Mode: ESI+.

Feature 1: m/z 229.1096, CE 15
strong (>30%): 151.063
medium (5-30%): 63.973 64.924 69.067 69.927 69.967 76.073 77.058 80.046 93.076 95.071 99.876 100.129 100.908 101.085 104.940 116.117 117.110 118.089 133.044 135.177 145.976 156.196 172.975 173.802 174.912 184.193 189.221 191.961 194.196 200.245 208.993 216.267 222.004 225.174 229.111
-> Neutral losses: C6H6 to 151.063. Formula: undetermined. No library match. Eluted at 11.1 min.

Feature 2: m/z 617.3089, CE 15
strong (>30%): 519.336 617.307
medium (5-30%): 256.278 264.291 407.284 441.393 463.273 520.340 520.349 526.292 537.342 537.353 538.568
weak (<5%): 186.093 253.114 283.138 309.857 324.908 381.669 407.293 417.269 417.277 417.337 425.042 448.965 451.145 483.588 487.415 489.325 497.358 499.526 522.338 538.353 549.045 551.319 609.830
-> Neutral losses: SO3 to 537.353, H3PO4 to 519.336. Formula: undetermined. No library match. Eluted at 11.7 min.

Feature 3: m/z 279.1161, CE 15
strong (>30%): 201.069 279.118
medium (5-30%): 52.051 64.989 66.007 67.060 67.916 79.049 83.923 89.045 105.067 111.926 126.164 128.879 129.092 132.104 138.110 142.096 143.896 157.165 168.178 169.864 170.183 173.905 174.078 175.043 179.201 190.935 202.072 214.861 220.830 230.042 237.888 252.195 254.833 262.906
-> Neutral losses: C6H6 to 201.069. Formula: undetermined. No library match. Eluted at 12.0 min.

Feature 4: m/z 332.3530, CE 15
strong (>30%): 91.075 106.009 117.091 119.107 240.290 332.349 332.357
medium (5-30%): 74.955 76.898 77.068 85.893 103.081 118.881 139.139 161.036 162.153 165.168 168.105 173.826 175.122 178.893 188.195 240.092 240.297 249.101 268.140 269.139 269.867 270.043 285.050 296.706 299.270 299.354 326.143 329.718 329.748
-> Formula: undetermined. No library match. Eluted at 12.7 min.

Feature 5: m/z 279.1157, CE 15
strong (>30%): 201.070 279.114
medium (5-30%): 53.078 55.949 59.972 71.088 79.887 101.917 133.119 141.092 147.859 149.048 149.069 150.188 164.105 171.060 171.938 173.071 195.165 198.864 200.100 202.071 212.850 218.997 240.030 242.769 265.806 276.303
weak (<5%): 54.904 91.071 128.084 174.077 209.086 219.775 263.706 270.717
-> Neutral losses: C6H6 to 201.070. Formula: undetermined. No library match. Eluted at 12.7 min.

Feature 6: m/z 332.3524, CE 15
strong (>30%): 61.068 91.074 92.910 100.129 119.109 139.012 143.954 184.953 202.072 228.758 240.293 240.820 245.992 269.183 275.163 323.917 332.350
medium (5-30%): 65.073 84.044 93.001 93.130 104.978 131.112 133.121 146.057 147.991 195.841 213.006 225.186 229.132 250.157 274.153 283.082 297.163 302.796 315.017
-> Formula: undetermined. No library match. Eluted at 13.0 min.

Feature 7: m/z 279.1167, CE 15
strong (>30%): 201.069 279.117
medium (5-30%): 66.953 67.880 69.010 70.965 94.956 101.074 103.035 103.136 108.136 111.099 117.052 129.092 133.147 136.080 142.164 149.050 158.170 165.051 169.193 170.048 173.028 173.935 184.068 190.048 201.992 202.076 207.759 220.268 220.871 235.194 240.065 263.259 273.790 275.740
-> Tentative composition C22H15+. Eluted at 13.4 min.
Annotated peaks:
- 279.117 precursor
- 201.069 C16H9+

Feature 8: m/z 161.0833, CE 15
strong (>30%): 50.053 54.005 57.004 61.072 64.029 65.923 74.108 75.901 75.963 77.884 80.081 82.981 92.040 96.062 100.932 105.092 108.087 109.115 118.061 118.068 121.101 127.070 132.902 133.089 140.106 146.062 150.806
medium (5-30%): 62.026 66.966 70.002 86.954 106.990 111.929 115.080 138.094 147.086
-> Neutral losses: CO to 133.089. Formula: undetermined. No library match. Eluted at 13.6 min.

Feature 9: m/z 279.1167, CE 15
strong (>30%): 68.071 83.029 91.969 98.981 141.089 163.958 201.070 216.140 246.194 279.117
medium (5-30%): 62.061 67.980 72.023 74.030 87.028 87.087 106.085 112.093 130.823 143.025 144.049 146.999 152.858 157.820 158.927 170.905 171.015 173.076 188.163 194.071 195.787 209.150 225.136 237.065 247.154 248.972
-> Neutral losses: C6H6 to 201.070. Formula: undetermined. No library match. Eluted at 14.6 min.

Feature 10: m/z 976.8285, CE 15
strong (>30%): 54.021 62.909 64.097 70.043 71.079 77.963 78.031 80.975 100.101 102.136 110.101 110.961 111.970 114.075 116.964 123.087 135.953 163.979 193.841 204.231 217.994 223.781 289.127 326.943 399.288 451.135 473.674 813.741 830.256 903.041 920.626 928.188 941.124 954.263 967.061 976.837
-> Tentative composition C63H110NO6+. Some main peaks are unassigned, so the spectrum may be mixed. The spectrum may be mixed. Eluted at 14.6 min.

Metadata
Acquired on: Waters SYNAPT G2-S
